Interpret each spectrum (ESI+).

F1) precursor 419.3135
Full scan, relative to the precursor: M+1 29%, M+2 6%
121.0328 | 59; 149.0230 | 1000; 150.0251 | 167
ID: Ion C26H43O4+, likely [M+H]+ of C26H42O4; structure open. This scan alone may not settle the call. (p = 0.89). RT 3.5 min. Collision energy 20.
Chance of each structure for C26H42O4 [M+H]+: 0.13 Diisononyl phthalate, CC(C)CCCCCCOC(=O)c1ccccc1C(=O)OCCCCCCC(C)C; 0.05 bis(2,3-dimethylheptan-2-yl) benzene-1,2-dicarboxylate, CCCCC(C)C(C)(C)OC(=O)c1ccccc1C(=O)OC(C)(C)C(C)CCCC; 0.03 2-(16-methylheptadecoxycarbonyl)benzoic acid, CC(C)CCCCCCCCCCCCCCCOC(=O)c1ccccc1C(=O)O; 0.79 not listed
Annotated peaks: m/z 149.0230 C8H5O3+

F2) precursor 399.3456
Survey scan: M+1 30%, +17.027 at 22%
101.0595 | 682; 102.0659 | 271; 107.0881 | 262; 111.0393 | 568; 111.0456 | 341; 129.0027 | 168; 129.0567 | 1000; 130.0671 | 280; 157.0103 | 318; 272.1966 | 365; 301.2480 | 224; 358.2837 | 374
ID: Best ion formula, uncertain: C24H47O4+. Some main peaks are unassigned, so the spectrum may be mixed. RT 3.6 min. Collision energy 20.

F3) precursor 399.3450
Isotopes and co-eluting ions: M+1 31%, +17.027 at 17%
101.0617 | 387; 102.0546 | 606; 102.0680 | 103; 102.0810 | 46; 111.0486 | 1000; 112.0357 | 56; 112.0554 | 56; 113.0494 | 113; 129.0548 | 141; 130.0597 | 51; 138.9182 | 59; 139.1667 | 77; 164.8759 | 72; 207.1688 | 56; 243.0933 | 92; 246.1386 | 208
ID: Ion formula C24H47O4+; adduct and structure open. This scan alone may not settle the call. Some main peaks are unassigned, so the spectrum may be mixed. RT 3.6 min. Collision energy 20.

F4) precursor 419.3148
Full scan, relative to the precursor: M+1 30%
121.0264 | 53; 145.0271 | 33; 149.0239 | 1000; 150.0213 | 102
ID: Ion C26H43O4+, likely [M+H]+ of C26H42O4; structure open. Class: Benzene and substituted derivatives. (p = 0.97). RT 3.6 min. Collision energy 20.
Chance of each structure for C26H42O4 [M+H]+: 0.30 Diisononyl phthalate, CC(C)CCCCCCOC(=O)c1ccccc1C(=O)OCCCCCCC(C)C; 0.03 Octyl decyl phthalate, CCCCCCCCCCOC(=O)c1ccccc1C(=O)OCCCCCCCC; 0.03 Dinonyl phthalate, CCCCCCCCCOC(=O)c1ccccc1C(=O)OCCCCCCCCC; 0.64 not listed
Annotated peaks: m/z 149.0239 C8H5O3+

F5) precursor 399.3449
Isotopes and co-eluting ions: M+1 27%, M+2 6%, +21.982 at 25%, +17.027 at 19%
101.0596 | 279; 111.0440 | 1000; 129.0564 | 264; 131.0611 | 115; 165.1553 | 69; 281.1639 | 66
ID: Ion C24H47O4+, likely [M+H]+ of C24H46O4; structure open. (p = 0.89). RT 3.6 min. Collision energy 20.
Chance of each structure for C24H46O4 [M+H]+: 0.11 bis(7-methyloctyl) hexanedioate, CC(C)CCCCCCOC(=O)CCCCC(=O)OCCCCCCC(C)C; 0.04 bis(3,5,5-trimethylhexyl) hexanedioate, CC(CCOC(=O)CCCCC(=O)OCCC(C)CC(C)(C)C)CC(C)(C)C; 0.85 not listed
Annotated peaks: m/z 111.0440 C6H7O2+; m/z 101.0596 C5H9O2+

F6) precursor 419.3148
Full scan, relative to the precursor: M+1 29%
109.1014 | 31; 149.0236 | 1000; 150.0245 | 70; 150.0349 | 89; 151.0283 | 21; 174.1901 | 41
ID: Ion C26H43O4+, likely [M+H]+ of C26H42O4; structure open. This scan alone may not settle the call. (p = 0.91). RT 3.7 min. Collision energy 20.
Chance of each structure for C26H42O4 [M+H]+: 0.30 Diisononyl phthalate, CC(C)CCCCCCOC(=O)c1ccccc1C(=O)OCCCCCCC(C)C; 0.03 Octyl decyl phthalate, CCCCCCCCCCOC(=O)c1ccccc1C(=O)OCCCCCCCC; 0.03 Dinonyl phthalate, CCCCCCCCCOC(=O)c1ccccc1C(=O)OCCCCCCCCC; 0.64 not listed
Annotated peaks: m/z 149.0236 C8H5O3+

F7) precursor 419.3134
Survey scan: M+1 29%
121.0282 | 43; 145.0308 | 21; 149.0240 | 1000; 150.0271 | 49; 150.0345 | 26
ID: Ion C26H43O4+, likely [M+H]+ of C26H42O4; structure open. (p = 0.98). RT 3.6 min. Collision energy 20.
Chance of each structure for C26H42O4 [M+H]+: 0.30 Diisononyl phthalate, CC(C)CCCCCCOC(=O)c1ccccc1C(=O)OCCCCCCC(C)C; 0.03 Octyl decyl phthalate, CCCCCCCCCCOC(=O)c1ccccc1C(=O)OCCCCCCCC; 0.03 Dinonyl phthalate, CCCCCCCCCOC(=O)c1ccccc1C(=O)OCCCCCCCCC; 0.64 not listed
Annotated peaks: m/z 149.0240 C8H5O3+; m/z 121.0282 C7H5O2+

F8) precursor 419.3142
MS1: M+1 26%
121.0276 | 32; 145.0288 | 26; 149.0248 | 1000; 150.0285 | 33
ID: Ion formula C26H43O4+; adduct and structure open. This scan alone may not settle the call. RT 3.6 min. Collision energy 20.

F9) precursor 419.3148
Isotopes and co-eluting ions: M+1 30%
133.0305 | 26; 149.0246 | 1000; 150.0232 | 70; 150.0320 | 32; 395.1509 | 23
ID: Ion formula C26H43O4+; adduct and structure open. This scan alone may not settle the call. RT 3.6 min. Collision energy 20.

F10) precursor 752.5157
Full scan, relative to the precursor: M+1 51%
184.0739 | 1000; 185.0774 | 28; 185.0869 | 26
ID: Ion C42H75NO8P+, likely [M+H]+ of C42H74NO8P; structure open. (p = 0.82). RT 3.6 min. Collision energy 20.
Annotated peaks: m/z 184.0739 C5H15NO4P+

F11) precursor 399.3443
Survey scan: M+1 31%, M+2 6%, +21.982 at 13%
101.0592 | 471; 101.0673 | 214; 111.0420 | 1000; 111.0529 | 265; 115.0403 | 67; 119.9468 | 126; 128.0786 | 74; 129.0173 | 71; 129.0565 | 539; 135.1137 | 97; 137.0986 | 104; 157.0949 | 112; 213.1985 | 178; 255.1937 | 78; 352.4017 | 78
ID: Ion formula C24H47O4+; adduct and structure open. This scan alone may not settle the call. Some main peaks are unassigned, so the spectrum may be mixed. RT 3.7 min. Collision energy 20.

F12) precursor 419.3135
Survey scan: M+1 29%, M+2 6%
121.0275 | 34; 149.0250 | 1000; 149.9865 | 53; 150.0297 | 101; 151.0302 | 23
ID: Ion formula C26H43O4+; adduct and structure open. This scan alone may not settle the call. Some main peaks are unassigned, so the spectrum may be mixed. RT 3.5 min. Collision energy 20.

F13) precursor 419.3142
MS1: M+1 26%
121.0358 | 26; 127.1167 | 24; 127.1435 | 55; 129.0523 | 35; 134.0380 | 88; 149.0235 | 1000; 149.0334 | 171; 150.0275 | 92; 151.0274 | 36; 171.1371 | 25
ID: Ion C26H43O4+, likely [M+H]+ of C26H42O4; structure open. This scan alone may not settle the call. (p = 0.91). RT 3.6 min. Collision energy 20.
Chance of each structure for C26H42O4 [M+H]+: 0.30 Diisononyl phthalate, CC(C)CCCCCCOC(=O)c1ccccc1C(=O)OCCCCCCC(C)C; 0.03 Octyl decyl phthalate, CCCCCCCCCCOC(=O)c1ccccc1C(=O)OCCCCCCCC; 0.03 Dinonyl phthalate, CCCCCCCCCOC(=O)c1ccccc1C(=O)OCCCCCCCCC; 0.64 not listed
Annotated peaks: m/z 149.0235 C8H5O3+

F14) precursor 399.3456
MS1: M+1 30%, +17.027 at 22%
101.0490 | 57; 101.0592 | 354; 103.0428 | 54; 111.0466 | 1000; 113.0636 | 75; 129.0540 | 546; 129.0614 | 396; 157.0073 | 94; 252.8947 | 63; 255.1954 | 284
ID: Ion formula C24H47O4+; adduct and structure open. This scan alone may not settle the call. Some main peaks are unassigned, so the spectrum may be mixed. RT 3.6 min. Collision energy 20.

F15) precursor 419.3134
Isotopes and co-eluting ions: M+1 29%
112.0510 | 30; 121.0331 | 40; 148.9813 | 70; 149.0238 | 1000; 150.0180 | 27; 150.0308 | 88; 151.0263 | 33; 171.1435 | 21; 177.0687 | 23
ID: Ion C26H43O4+, likely [M+H]+ of C26H42O4; structure open. Class: Benzene and substituted derivatives. This scan alone may not settle the call. (p = 0.91). RT 3.6 min. Collision energy 20.
Chance of each structure for C26H42O4 [M+H]+: 0.30 Diisononyl phthalate, CC(C)CCCCCCOC(=O)c1ccccc1C(=O)OCCCCCCC(C)C; 0.03 Octyl decyl phthalate, CCCCCCCCCCOC(=O)c1ccccc1C(=O)OCCCCCCCC; 0.03 Dinonyl phthalate, CCCCCCCCCOC(=O)c1ccccc1C(=O)OCCCCCCCCC; 0.64 not listed
Annotated peaks: m/z 149.0238 C8H5O3+

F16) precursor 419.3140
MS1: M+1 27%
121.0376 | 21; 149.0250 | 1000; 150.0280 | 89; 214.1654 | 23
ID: Ion formula C26H43O4+; adduct and structure open. This scan alone may not settle the call. Some main peaks are unassigned, so the spectrum may be mixed. RT 3.6 min. Collision energy 20.

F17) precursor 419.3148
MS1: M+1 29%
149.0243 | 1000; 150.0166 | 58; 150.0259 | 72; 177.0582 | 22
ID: Ion C26H43O4+, likely [M+H]+ of C26H42O4; structure open. This scan alone may not settle the call. (p = 0.91). RT 3.7 min. Collision energy 20.
Chance of each structure for C26H42O4 [M+H]+: 0.30 Diisononyl phthalate, CC(C)CCCCCCOC(=O)c1ccccc1C(=O)OCCCCCCC(C)C; 0.03 Octyl decyl phthalate, CCCCCCCCCCOC(=O)c1ccccc1C(=O)OCCCCCCCC; 0.03 Dinonyl phthalate, CCCCCCCCCOC(=O)c1ccccc1C(=O)OCCCCCCCCC; 0.64 not listed
Annotated peaks: m/z 149.0243 C8H5O3+

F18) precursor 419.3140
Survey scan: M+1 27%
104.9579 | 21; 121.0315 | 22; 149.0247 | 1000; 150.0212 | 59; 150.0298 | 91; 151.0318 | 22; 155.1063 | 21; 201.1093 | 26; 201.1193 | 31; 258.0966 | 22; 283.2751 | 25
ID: Ion formula C26H43O4+; adduct and structure open. This scan alone may not settle the call. RT 3.6 min. Collision energy 20.

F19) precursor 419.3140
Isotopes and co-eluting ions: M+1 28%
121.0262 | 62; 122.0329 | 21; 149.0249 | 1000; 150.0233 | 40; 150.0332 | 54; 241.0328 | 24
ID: Ion formula C26H43O4+; adduct and structure open. This scan alone may not settle the call. Some main peaks are unassigned, so the spectrum may be mixed. RT 3.5 min. Collision energy 20.

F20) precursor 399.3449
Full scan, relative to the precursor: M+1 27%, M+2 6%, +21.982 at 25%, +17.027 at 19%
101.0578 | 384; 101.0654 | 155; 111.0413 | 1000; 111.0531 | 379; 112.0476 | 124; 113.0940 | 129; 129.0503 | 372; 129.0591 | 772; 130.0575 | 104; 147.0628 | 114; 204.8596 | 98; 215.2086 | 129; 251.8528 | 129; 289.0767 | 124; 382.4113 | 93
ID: Ion formula C24H47O4+; adduct and structure open. This scan alone may not settle the call. Some main peaks are unassigned, so the spectrum may be mixed. RT 3.6 min. Collision energy 20.

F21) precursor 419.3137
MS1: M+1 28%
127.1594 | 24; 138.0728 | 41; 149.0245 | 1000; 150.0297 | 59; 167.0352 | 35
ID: Ion formula C26H43O4+; adduct and structure open. This scan alone may not settle the call. RT 3.5 min. Collision energy 20.

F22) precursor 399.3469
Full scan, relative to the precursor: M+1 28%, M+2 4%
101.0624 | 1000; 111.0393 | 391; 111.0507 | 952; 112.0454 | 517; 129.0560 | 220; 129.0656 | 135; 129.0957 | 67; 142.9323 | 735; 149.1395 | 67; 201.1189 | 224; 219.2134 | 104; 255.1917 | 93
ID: Ion formula C24H47O4+; adduct and structure open. This scan alone may not settle the call. Some main peaks are unassigned, so the spectrum may be mixed. RT 3.6 min. Collision energy 20.

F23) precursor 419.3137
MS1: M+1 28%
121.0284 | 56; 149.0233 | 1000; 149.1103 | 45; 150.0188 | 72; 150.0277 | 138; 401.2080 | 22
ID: Ion C26H43O4+, likely [M+H]+ of C26H42O4; structure open. Class: Benzene and substituted derivatives. This scan alone may not settle the call. (p = 0.91). RT 3.5 min. Collision energy 20.
Chance of each structure for C26H42O4 [M+H]+: 0.30 Diisononyl phthalate, CC(C)CCCCCCOC(=O)c1ccccc1C(=O)OCCCCCCC(C)C; 0.03 Octyl decyl phthalate, CCCCCCCCCCOC(=O)c1ccccc1C(=O)OCCCCCCCC; 0.03 Dinonyl phthalate, CCCCCCCCCOC(=O)c1ccccc1C(=O)OCCCCCCCCC; 0.64 not listed
Annotated peaks: m/z 149.0233 C8H5O3+; m/z 121.0284 C7H5O2+

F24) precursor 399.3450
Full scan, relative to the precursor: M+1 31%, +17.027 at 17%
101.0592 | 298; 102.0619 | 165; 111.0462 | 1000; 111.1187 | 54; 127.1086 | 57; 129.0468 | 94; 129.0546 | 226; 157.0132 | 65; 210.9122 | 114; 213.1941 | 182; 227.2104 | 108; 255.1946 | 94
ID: Ion formula C24H47O4+; adduct and structure open. This scan alone may not settle the call. Some main peaks are unassigned, so the spectrum may be mixed. RT 3.6 min. Collision energy 20.

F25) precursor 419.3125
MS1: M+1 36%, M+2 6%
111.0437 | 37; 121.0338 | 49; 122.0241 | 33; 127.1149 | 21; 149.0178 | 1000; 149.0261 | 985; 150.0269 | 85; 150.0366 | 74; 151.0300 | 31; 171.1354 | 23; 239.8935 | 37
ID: Ion formula C26H43O4+; adduct and structure open. Some main peaks are unassigned, so the spectrum may be mixed. RT 3.6 min. Collision energy 20.

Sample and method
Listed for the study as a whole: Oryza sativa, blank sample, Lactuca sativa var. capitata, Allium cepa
MS platform: Waters Xevo G2 Q-Tof
Run details: tissue: seed; organism: Brassica napus
Dataset: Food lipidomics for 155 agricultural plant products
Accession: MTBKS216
